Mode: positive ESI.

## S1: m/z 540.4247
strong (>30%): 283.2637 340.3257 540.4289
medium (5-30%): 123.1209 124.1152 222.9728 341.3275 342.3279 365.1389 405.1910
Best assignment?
Ion formula probably C31H58NO6+. This scan alone may not settle the call. tR 404 s.

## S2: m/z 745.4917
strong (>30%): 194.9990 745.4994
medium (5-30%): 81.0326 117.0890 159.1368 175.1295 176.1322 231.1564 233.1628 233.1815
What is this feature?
Ion formula probably C38H75NaO10P+. This scan alone may not settle the call. Confidence 0.80. tR 513 s.
Peaks:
m/z 117.0890 C6H13O2+
m/z 159.1368 C9H19O2+
m/z 231.1564 C12H23O4+
m/z 745.4994 C38H75NaO10P+ (precursor)

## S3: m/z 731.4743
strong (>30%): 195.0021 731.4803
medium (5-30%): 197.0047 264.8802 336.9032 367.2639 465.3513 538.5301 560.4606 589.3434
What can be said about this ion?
Ion formula probably C37H73NaO10P+. tR 478 s.
Peaks:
m/z 195.0021 C3H9NaO6P+
m/z 589.3434 C28H55NaO9P+
m/z 731.4803 C37H73NaO10P+ (precursor)

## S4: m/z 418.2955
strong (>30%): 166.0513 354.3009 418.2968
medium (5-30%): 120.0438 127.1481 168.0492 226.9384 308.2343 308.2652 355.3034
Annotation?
Ion formula probably C22H44NO4S+. Confidence 0.53. tR 391 s.
Peaks:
m/z 120.0438 C7H6NO+
m/z 127.1481 C9H19+
m/z 166.0513 C5H12NO3S+
m/z 354.3009 C21H40NO3+ (loss of CH4OS)
m/z 418.2968 C22H44NO4S+ (precursor)

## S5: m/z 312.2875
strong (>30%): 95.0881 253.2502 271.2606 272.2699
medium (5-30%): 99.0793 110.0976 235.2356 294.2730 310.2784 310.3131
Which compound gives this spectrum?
Ion formula probably C19H38NO2+. Confidence 0.62. tR 470 s.
Peaks:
m/z 99.0793 C6H11O+
m/z 110.0976 C7H12N+
m/z 253.2502 C17H33O+ (loss of C2H5NO)
m/z 271.2606 C17H35O2+ (loss of C2H3N)

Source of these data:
Source: Staphylococcus aureus
Acquired on: maXis
Material: bacterial isolate extract
Extract: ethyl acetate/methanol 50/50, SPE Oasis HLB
Clinical group: atopic dermatitis
Study: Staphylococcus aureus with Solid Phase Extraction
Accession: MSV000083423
